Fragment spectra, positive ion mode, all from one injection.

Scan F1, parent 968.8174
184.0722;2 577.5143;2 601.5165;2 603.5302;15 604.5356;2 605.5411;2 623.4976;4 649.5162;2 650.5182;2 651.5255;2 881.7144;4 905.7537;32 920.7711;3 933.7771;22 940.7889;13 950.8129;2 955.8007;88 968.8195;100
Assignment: Losses from the precursor: C2H4 to 940.7889, H2O + NH3 to 933.7771. RT 9.5 min.

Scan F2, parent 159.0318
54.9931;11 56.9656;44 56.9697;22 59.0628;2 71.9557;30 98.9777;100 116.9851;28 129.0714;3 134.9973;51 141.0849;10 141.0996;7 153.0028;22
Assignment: Reads as inorganic or metal-containing ion. (p = 0.80). RT 9.8 min.

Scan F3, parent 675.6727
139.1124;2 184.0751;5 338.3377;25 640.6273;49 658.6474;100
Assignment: Tentative formulas, best first: C44H87N2O2+ (score 0.84, explains 80%). Losses from the precursor: NH3 to 658.6474. RT 9.8 min.

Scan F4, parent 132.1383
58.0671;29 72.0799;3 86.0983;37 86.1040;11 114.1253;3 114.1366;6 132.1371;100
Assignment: Best ion formula, uncertain: C7H18NO+. This spectrum alone may not be enough to confirm it. RT 9.9 min.

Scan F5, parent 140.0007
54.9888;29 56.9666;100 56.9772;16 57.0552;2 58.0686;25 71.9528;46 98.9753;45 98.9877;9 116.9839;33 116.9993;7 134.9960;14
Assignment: Reads as inorganic or metal-containing ion. (p = 0.80). RT 18.0 min.

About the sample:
Organism: Homo sapiens
Material: plasma
Title: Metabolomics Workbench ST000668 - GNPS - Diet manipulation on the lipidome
Tags: Metabolomics Workbench, ST000668, MS analysis
